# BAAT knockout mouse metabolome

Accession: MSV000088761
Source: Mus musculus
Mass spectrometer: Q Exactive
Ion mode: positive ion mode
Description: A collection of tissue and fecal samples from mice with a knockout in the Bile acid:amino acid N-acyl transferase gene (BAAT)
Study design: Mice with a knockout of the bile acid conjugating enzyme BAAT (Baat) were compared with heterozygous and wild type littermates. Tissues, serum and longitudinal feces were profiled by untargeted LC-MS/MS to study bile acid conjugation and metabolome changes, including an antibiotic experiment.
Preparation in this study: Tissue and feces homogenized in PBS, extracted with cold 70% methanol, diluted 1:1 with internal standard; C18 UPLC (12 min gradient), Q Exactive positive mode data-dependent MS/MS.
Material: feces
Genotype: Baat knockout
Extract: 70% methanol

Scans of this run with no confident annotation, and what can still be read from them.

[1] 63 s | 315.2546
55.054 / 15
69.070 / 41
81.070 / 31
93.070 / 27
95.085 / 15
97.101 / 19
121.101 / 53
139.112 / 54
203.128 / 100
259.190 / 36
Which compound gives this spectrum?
Low-mass fragments fit 139.112 C9H15O+, 97.101 C7H13+, 95.085 C7H11+, 93.070 C7H9+, 81.070 C6H9+, 69.070 C5H9+, 55.054 C4H7+.

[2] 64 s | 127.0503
55.935 / 24
56.050 / 3 C3H6N+
67.935 / 3
81.033 / 3
82.029 / 4 C4H4NO+
84.044 / 11 C4H6NO+
109.040 / 10 C5H5N2O+
110.024 / 30 C5H4NO2+
114.972 / 5
127.050 / 100 C5H7N2O2+ (precursor)
What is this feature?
Likely Thymine, Cc1cnc(O)nc1O (C5H6N2O2, [M+H]+). Estimated probability 0.84.
Structure candidates for C5H6N2O2 [M+H]+, most likely first: Thymine, Cc1cnc(O)nc1O, p=0.84; something else, p=0.16

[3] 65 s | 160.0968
55.054 / 13 C4H7+
60.081 / 18 C3H10N+
86.060 / 13 C4H8NO+
98.060 / 62 C5H8NO+
101.060 / 25 C5H9O2+
113.964 / 23
114.128 / 100
131.974 / 18
142.086 / 60 C7H12NO2+
160.097 / 21 C7H14NO3+ (precursor)
Identity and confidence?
Ion C7H14NO3+, likely [M+H]+ of C7H13NO3; structure open. Estimated probability 0.95.
Structure candidates for C7H13NO3 [M+H]+, most likely first: 1-(2,3-dihydroxypropyl)pyrrolidin-2-one, O=C1CCCN1CC(O)CO (in silico), p=0.12; something else, p=0.88

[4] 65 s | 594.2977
58.065 / 100 C3H8N+
59.049 / 89 C3H7O+
109.076 / 13 C6H9N2+
134.060 / 46 C8H8NO+
239.102 / 18 C11H15N2O4+
265.118 / 23 C13H17N2O4+
333.165 / 21 C14H25N2O7+
386.192 / 22 C17H28N3O7+
418.217 / 45 C18H32N3O8+
594.298 / 98 C24H44N5O12+ (precursor)
Which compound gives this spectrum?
Ion formula probably C24H44N5O12+. Another ion of the same compound would help confirm this. Estimated probability 0.60.

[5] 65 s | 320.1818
70.065 / 100 C4H8N+
86.096 / 7 C5H12N+
112.076 / 80 C6H10NO+
115.087 / 6 C5H11N2O+
175.108 / 6 C7H15N2O3+
187.144 / 7 C9H19N2O2+
197.092 / 12
215.103 / 7 C9H15N2O4+
257.113 / 22 C11H17N2O5+
275.123 / 17 C11H19N2O6+
Annotation?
Ion formula probably C13H26N3O6+. Another ion of the same compound would help confirm this. Estimated probability 0.68.

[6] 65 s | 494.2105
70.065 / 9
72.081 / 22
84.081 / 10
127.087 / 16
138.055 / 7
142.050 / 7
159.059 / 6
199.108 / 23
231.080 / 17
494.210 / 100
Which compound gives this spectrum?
Low-mass fragments fit 142.050 C6H8NO3+, 138.055 C7H8NO2+, 127.087 C6H11N2O+, 84.081 C5H10N+, 72.081 C4H10N+, 70.065 C4H8N+. Often a marker: 84.081 (lysine or pipecolate immonium), 70.065 (proline immonium); isomers are possible. Candidate ion formulas, none certain: C27H32N3O4S+ (96% of fragment height).

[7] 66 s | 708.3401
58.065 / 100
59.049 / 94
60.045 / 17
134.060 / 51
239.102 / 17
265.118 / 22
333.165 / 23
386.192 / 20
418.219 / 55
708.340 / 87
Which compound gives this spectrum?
Low-mass fragments fit 60.045 C2H6NO+, 59.049 C3H7O+, 58.065 C3H8N+.

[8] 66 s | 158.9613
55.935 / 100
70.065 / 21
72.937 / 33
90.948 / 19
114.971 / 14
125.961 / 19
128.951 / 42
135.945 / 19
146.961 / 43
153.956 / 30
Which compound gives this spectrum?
Likely inorganic or metal-containing ion. Estimated probability 0.80.

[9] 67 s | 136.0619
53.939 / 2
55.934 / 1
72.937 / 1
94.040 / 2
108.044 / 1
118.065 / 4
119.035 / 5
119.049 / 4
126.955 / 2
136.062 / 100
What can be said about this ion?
Composition C5H6N5+; not identified further.

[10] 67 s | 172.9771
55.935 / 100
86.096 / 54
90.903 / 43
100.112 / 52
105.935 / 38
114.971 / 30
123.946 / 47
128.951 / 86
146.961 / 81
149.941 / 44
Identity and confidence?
Likely inorganic or metal-containing ion. Estimated probability 0.80.

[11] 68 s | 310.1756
70.065 / 100 C4H8N+
98.060 / 17 C5H8NO+
116.071 / 18 C5H10NO2+
121.028 / 6 C7H5O2+
126.055 / 10 C6H8NO2+
167.034 / 5 C8H7O4+
195.113 / 6 C10H15N2O2+
213.123 / 39 C10H17N2O3+
274.091 / 8
310.176 / 31 C15H24N3O4+ (precursor)
Annotation?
[M+H]+ of C15H23N3O4; probably Pro-Pro-Pro, O=C(O)C1CCCN1C(=O)C1CCCN1C(=O)C1CCCN1 or a near isomer. Estimated probability 0.77.
Structure candidates for C15H23N3O4 [M+H]+, most likely first: Pro-Pro-Pro, O=C(O)C1CCCN1C(=O)C1CCCN1C(=O)C1CCCN1, p=0.77; something else, p=0.23

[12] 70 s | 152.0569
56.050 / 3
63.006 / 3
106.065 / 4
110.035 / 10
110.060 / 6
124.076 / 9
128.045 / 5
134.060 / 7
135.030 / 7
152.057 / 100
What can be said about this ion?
Composition C5H6N5O+; not identified further.

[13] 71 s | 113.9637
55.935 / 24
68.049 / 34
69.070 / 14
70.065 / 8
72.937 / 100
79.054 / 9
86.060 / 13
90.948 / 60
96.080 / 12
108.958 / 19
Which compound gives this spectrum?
Reads as iron adduct ion (FeC2H4NO+). Estimated probability 0.97.

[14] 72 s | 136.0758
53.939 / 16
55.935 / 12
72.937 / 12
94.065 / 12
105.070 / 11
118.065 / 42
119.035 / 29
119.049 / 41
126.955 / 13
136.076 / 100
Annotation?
Composition C8H10NO+; not identified further. May be an in-source fragment.

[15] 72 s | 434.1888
70.065 / 8 C4H8N+
72.081 / 25 C4H10N+
84.081 / 7 C5H10N+
112.039 / 8 C5H6NO2+
112.112 / 9 C7H14N+
127.087 / 28 C6H11N2O+
159.058 / 7 C6H11N2OS+
169.097 / 23 C8H13N2O2+
201.069 / 14
434.188 / 100 C17H32N5O4S2+ (precursor)
What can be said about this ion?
Ion formula probably C17H32N5O4S2+. Estimated probability 0.64.

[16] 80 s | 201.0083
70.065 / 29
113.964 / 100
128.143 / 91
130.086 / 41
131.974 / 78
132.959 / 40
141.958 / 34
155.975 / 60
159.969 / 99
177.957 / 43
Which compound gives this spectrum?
Likely inorganic or metal-containing ion. Estimated probability 0.80.

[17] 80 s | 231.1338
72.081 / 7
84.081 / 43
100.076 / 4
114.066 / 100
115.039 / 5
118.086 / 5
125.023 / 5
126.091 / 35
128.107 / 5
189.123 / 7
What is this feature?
Composition C10H19N2O4+; not identified further.

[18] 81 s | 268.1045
120.044 / 14 C7H6NO+
121.048 / 11
136.062 / 100 C5H6N5+
152.056 / 10 C5H6N5O+
197.056 / 5 C8H9N2O4+
Which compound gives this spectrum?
[M+H]+ of C10H13N5O4; best candidate, uncertain: Adenosine, Nc1ncnc2c1ncn2C1OC(CO)C(O)C1O. Estimated probability 0.67.
Structure candidates for C10H13N5O4 [M+H]+, most likely first: Adenosine, Nc1ncnc2c1ncn2C1OC(CO)C(O)C1O, p=0.67; something else, p=0.33

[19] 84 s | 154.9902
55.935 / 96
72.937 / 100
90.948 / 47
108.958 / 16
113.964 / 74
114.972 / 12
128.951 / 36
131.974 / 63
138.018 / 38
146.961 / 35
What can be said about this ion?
Likely inorganic or metal-containing ion. Estimated probability 0.80.

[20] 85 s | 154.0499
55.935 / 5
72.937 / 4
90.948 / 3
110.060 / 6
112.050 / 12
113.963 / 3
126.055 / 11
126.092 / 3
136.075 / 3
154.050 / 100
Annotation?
Ion C7H8NO3+, likely [M+H]+ of C7H7NO3; structure open.

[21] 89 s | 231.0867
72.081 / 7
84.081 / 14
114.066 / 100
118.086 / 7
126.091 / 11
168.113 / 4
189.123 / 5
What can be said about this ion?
Low-mass fragments fit 126.091 C7H12NO+, 114.066 C4H8N3O+, 84.081 C5H10N+, 72.081 C4H10N+.

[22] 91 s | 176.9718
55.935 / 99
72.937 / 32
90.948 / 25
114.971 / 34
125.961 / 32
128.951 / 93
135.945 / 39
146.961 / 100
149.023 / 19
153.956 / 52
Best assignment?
Likely inorganic or metal-containing ion. Estimated probability 0.80.

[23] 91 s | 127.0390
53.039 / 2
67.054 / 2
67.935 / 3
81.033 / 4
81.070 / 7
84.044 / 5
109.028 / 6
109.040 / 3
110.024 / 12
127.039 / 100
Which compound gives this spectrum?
Neutral losses: H2O to 109.028, CH2O2 to 81.033, C2H2O3 to 53.039. Low-mass fragments fit 109.028 C6H5O2+, 81.033 C5H5O+, 67.054 C5H7+, 53.039 C4H5+.

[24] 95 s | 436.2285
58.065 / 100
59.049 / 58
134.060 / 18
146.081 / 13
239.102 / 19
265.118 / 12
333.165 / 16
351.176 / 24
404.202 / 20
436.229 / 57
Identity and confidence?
Neutral losses: CH4O to 404.202. Low-mass fragments fit 146.081 C6H12NO3+, 59.049 C3H7O+, 58.065 C3H8N+. Candidate ion formulas, none certain: C18H34N3O9+ (89% of fragment height).

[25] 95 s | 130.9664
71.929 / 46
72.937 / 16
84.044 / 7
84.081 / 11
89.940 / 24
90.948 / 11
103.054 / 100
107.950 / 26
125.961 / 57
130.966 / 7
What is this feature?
Reads as iron adduct ion (FeC2H5NO2+). Estimated probability 0.97.

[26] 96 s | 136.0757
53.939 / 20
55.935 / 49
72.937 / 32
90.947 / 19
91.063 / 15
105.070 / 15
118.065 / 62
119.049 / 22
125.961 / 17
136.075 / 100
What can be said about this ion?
Composition C8H10NO+; not identified further.

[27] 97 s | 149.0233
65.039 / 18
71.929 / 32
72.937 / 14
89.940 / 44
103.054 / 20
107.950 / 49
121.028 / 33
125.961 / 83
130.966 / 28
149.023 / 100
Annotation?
Composition C8H5O3+; not identified further. May be an in-source fragment. Some main peaks are unassigned, so the spectrum may be mixed.

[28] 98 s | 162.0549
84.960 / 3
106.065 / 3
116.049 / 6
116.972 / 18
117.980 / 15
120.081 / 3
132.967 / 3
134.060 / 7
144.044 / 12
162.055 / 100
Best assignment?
Ion C9H8NO2+, likely [M+H]+ of C9H7NO2; structure open.

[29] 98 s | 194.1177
58.065 / 21 C3H8N+
107.049 / 23 C7H7O+
120.081 / 9 C8H10N+
135.044 / 98 C8H7O2+
148.076 / 6 C9H10NO+
148.111 / 6 C10H14N+
149.060 / 18 C9H9O2+
165.064 / 11
170.973 / 6
194.118 / 100 C11H16NO2+ (precursor)
What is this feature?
[M]+ of C11H16NO2; best candidate, uncertain: (4-carboxyphenyl)methyl-trimethylazanium, C[N+](C)(C)Cc1ccc(C(=O)O)cc1. Estimated probability 0.54.
Structure candidates for C11H16NO2 [M]+, most likely first: (4-carboxyphenyl)methyl-trimethylazanium, C[N+](C)(C)Cc1ccc(C(=O)O)cc1, p=0.54; (3-carboxyphenyl)methyl-trimethylazanium, C[N+](C)(C)Cc1cccc(C(=O)O)c1, p=0.06; something else, p=0.40

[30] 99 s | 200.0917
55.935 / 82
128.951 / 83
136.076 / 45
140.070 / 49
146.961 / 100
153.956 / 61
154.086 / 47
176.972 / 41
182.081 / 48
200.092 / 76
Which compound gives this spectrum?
Composition C9H14NO4+; not identified further. A better scan would help confirm this. Some main peaks are unassigned, so the spectrum may be mixed.

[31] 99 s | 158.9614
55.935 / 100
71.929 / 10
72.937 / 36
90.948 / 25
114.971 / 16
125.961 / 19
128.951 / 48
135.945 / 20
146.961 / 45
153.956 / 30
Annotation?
Likely inorganic or metal-containing ion. Estimated probability 0.80.

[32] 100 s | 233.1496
56.050 / 19 C3H6N+
58.065 / 5 C3H8N+
72.081 / 7 C4H10N+
74.060 / 100 C3H8NO+
86.096 / 31 C5H12N+
101.071 / 4 C4H9N2O+
132.102 / 24 C6H14NO2+
187.144 / 17 C9H19N2O2+
215.139 / 6 C10H19N2O3+
233.150 / 17 C10H21N2O4+ (precursor)
Identity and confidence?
Ion C10H21N2O4+, likely [M+H]+ of C10H20N2O4; structure open. Estimated probability 0.99.
Structure candidates for C10H20N2O4 [M+H]+, most likely first: Threonylleucine, CC(C)CC(NC(=O)C(N)C(C)O)C(=O)O, p=0.30; Thr-Ile, CCC(C)C(NC(=O)C(N)C(C)O)C(=O)O, p=0.10; something else, p=0.60

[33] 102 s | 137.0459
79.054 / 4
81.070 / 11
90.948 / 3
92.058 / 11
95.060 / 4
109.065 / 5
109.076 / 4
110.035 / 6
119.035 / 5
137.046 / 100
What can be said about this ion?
Composition C5H5N4O+; not identified further.

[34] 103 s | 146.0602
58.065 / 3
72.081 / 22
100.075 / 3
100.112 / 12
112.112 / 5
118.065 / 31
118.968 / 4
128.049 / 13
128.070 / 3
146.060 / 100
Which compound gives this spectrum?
Composition C9H8NO+; not identified further.
